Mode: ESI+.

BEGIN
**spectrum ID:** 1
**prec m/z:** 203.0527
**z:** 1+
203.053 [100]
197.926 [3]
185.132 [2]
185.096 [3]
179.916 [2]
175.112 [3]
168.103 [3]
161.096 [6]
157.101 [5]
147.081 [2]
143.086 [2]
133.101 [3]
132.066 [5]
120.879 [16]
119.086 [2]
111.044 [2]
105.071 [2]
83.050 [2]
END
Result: By mass alone: 143.086 C11H11+, 105.071 C8H9+. RT 0.6 min.

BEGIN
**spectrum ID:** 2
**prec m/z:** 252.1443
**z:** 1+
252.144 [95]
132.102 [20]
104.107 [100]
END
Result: Likely formula C10H22NO6 ([M]+, ion C10H22NO6+). Estimated probability 0.79. RT 0.6 min.
Assigned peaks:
252.144 C10H22NO6+ (precursor)
132.102 C6H14NO2+
104.107 C5H14NO+
Chance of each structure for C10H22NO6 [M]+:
C[N+](C)(C)CCOC(=O)C(O)C(O)C(O)CO (in silico), p=0.20
none of these, p=0.80

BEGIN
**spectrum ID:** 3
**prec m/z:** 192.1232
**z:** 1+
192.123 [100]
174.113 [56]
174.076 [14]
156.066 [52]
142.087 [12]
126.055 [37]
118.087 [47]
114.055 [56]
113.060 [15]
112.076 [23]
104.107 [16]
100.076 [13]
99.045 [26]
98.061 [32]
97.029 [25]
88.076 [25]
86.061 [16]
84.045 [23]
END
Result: Likely formula C8H17NO4 ([M+H]+, ion C8H18NO4+). Estimated probability 0.89. RT 0.7 min.
Assigned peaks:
192.123 C8H18NO4+ (precursor)
174.113 C8H16NO3+ (loss of H2O)
142.087 C7H12NO2+ (loss of CH6O2)
126.055 C6H8NO2+ (loss of C2H10O2)
118.087 C5H12NO2+ (loss of C3H6O2)
114.055 C5H8NO2+ (loss of C3H10O2)
113.060 C6H9O2+ (loss of C2H9NO2)
112.076 C6H10NO+ (loss of C2H8O3)
104.107 C5H14NO+ (loss of C3H4O3)
100.076 C5H10NO+ (loss of C3H8O3)
99.045 C5H7O2+ (loss of C3H11NO2)
98.061 C5H8NO+ (loss of C3H10O3)
97.029 C5H5O2+ (loss of C3H13NO2)
88.076 C4H10NO+
86.061 C4H8NO+
84.045 C4H6NO+

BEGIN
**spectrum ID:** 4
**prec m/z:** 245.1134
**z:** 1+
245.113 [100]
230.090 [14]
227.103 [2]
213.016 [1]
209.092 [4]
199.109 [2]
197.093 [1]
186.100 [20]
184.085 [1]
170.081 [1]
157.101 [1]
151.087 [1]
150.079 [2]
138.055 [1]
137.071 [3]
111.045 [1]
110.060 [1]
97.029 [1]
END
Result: Likely Palythine, COC1=C(NCC(=O)O)CC(O)(CO)CC1=N (C10H16N2O5, [M+H]+). Estimated probability 0.79. RT 0.7 min.
Assigned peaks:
245.113 C10H17N2O5+ (precursor)
230.090 C9H14N2O5+•
227.103 C10H15N2O4+ (loss of H2O)
209.092 C10H13N2O3+ (loss of 2 H2O)
197.093 C9H13N2O3+ (loss of CH4O2)
170.081 C8H12NO3+ (*C1=C(OC)C(=N)CC(O)(CO)C1)
151.087 C8H11N2O+ (loss of C2H6O4)
137.071 C7H9N2O+
97.029 C5H5O2+
Chance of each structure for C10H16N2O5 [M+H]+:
Palythine, COC1=C(NCC(=O)O)CC(O)(CO)CC1=N, p=0.79
none of these, p=0.21

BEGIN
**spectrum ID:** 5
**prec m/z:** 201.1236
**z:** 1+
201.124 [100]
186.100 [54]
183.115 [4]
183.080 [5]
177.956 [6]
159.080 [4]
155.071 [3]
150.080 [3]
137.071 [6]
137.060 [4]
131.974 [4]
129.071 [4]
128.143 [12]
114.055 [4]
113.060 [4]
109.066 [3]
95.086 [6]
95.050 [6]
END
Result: Tentative composition C9H17N2O3+. Estimated probability 0.80. RT 0.7 min.
Assigned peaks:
201.124 C9H17N2O3+ (precursor)
155.071 C8H11O3+ (loss of CH6N2)
137.071 C7H9N2O+ (loss of C2H8O2)
137.060 C8H9O2+ (loss of CH8N2O)
114.055 C5H8NO2+ (loss of C4H9NO)
113.060 C6H9O2+ (loss of C3H8N2O)
109.066 C7H9O+ (loss of C2H8N2O2)
95.086 C7H11+
95.050 C6H7O+

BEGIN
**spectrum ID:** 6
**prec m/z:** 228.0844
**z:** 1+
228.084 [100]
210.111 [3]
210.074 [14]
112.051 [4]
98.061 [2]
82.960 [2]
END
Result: Tentative composition C8H15NNaO5+. Estimated probability 0.74. RT 0.7 min.
Assigned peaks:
228.084 C8H15NNaO5+ (precursor)
210.074 C8H13NNaO4+ (loss of H2O)
98.061 C5H8NO+

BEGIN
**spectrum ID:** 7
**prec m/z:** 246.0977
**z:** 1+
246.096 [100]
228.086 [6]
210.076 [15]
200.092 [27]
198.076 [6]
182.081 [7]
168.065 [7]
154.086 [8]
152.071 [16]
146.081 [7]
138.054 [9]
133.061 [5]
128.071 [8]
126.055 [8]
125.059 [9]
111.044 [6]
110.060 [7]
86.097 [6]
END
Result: By mass alone: 152.071 C8H10NO2+, 128.071 C6H10NO2+, 126.055 C6H8NO2+, 111.044 C6H7O2+, 110.060 C6H8NO+, 86.097 C5H12N+. Possible markers: 86.097 (leucine or isoleucine immonium). RT 0.8 min.

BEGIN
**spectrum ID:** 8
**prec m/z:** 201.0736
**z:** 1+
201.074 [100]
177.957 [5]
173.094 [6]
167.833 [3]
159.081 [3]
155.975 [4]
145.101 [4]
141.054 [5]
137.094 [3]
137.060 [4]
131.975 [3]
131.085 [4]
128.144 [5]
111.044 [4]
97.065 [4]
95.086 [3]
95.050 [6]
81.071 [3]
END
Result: Tentative composition C7H14NaO5+. This scan alone may not settle the call. RT 0.9 min.

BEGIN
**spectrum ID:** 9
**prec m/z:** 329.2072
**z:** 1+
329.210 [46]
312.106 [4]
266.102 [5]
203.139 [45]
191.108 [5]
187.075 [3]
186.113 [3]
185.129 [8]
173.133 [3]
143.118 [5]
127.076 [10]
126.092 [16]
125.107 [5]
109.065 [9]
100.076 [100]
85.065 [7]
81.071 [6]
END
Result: Tentative composition C16H29N2O5+. Estimated probability 0.79. RT 2.4 min.
Assigned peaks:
329.210 C16H29N2O5+ (precursor)
203.139 C9H19N2O3+
185.129 C9H17N2O2+
143.118 C7H15N2O+
127.076 C7H11O2+
126.092 C7H12NO+
125.107 C7H13N2+
109.065 C7H9O+
100.076 C5H10NO+
85.065 C5H9O+
81.071 C6H9+

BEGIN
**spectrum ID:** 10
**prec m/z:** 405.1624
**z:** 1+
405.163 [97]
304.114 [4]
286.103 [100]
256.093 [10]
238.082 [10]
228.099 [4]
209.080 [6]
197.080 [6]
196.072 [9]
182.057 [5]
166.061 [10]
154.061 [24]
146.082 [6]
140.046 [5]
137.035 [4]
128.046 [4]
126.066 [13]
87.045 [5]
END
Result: By mass alone: 166.061 C7H8N3O2+, 154.061 C6H8N3O2+, 146.082 C6H12NO3+, 126.066 C5H8N3O+, 87.045 C4H7O2+. Tentative formulas, best first: C16H21N8O5+, score 0.20. RT 3.0 min.

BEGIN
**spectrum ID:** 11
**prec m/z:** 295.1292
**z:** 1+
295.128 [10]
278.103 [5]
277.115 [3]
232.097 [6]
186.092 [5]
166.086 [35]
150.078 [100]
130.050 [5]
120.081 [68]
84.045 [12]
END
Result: Likely Glutamylphenylalanine, NC(CCC(=O)NC(Cc1ccccc1)C(=O)O)C(=O)O (C14H18N2O5, [M+H]+). Likely class: Carboxylic acids and derivatives. Estimated probability 0.76. RT 3.0 min.
Assigned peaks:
295.128 C14H19N2O5+ (precursor)
278.103 C14H16NO5+ (loss of NH3)
232.097 C13H14NO3+ (loss of CH5NO2)
186.092 C12H12NO+
166.086 C9H12NO2+ (*NC(Cc1ccccc1)C(=O)O)
150.078 C5H12NO4+
130.050 C5H8NO3+ (*C(=O)CCC(N)C(=O)O)
120.081 C8H10N+ phenylalanine immonium
84.045 C4H6NO+
Chance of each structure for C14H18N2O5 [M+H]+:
Glutamylphenylalanine, NC(CCC(=O)NC(Cc1ccccc1)C(=O)O)C(=O)O, p=0.76
none of these, p=0.24

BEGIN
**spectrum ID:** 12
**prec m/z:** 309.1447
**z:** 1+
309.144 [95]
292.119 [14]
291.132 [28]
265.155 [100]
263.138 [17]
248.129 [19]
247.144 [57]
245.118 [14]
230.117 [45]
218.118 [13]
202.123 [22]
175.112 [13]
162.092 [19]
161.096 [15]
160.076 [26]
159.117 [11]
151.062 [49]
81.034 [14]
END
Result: Ion formula C15H21N2O5+; adduct and structure open. This scan alone may not settle the call. Estimated probability 0.97. RT 3.1 min.
Assigned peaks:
309.144 C15H21N2O5+ (precursor)
292.119 C15H18NO5+ (loss of NH3)
265.155 C14H21N2O3+ (loss of CO2)
248.129 C14H18NO3+ (loss of CH3NO2)
247.144 C14H19N2O2+ (loss of CH2O3)
230.117 C14H16NO2+ (loss of CH5NO3)
218.118 C13H16NO2+ (loss of C2H5NO3)
202.123 C13H16NO+
175.112 C12H15O+
162.092 C10H12NO+
161.096 C11H13O+
160.076 C10H10NO+
159.117 C12H15+
81.034 C5H5O+

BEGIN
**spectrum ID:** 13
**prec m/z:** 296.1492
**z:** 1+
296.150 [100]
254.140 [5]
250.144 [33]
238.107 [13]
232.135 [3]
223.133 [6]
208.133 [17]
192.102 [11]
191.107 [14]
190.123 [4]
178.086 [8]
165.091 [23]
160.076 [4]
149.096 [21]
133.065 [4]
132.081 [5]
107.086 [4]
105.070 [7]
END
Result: Likely formula C15H21NO5 ([M+H]+, ion C15H22NO5+). Estimated probability 0.88. RT 3.2 min.
Assigned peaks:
296.150 C15H22NO5+ (precursor)
254.140 C13H20NO4+ (loss of C2H2O)
250.144 C14H20NO3+ (loss of CH2O2)
238.107 C12H16NO4+ (loss of C3H6O)
232.135 C14H18NO2+ (loss of CH2O2 + H2O)
223.133 C13H19O3+ (loss of C2H3NO2)
208.133 C12H18NO2+ (loss of C3H4O3)
192.102 C11H14NO2+
191.107 C12H15O2+
190.123 C12H16NO+
178.086 C10H12NO2+
165.091 C10H13O2+
160.076 C10H10NO+
149.096 C10H13O+
133.065 C9H9O+
132.081 C9H10N+
107.086 C8H11+
105.070 C8H9+

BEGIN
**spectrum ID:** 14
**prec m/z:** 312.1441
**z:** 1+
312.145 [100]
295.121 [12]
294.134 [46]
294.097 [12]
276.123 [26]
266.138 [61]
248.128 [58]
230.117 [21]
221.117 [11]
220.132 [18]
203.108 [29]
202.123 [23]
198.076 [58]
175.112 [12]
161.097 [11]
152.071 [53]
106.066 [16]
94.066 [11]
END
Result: Ion formula C15H22NO6+; adduct and structure open. Estimated probability 1.00. RT 3.3 min.
Assigned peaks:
312.145 C15H22NO6+ (precursor)
294.134 C15H20NO5+ (loss of H2O)
248.128 C14H18NO3+ (loss of CH2O2 + H2O)
230.117 C14H16NO2+ (loss of CH6O4)
221.117 C13H17O3+ (loss of C2H5NO3)
203.108 C13H15O2+
202.123 C13H16NO+
198.076 C9H12NO4+
175.112 C12H15O+
161.097 C11H13O+
152.071 C8H10NO2+
106.066 C7H8N+
94.066 C6H8N+

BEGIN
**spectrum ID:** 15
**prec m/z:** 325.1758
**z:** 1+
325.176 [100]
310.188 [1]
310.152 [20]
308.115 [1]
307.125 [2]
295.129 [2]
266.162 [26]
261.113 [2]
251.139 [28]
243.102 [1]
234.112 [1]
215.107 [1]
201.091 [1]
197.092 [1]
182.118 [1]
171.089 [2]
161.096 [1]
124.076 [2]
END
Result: Tentative composition C16H25N2O5+. Estimated probability 0.69. RT 3.5 min.
Assigned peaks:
325.176 C16H25N2O5+ (precursor)
295.129 C14H19N2O5+ (loss of C2H6)
266.162 C14H22N2O3+•
261.113 C15H17O4+ (loss of CH8N2O)
251.139 C13H19N2O3+ (loss of C3H6O2)
243.102 C15H15O3+ (loss of CH10N2O2)
215.107 C14H15O2+
201.091 C13H13O2+
197.092 C9H13N2O3+
182.118 C10H16NO2+
161.096 C11H13O+
124.076 C7H10NO+

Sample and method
MS platform: Q Exactive
Preparation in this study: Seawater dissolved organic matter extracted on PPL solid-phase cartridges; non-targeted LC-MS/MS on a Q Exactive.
This injection: run type: pooled QC
Project: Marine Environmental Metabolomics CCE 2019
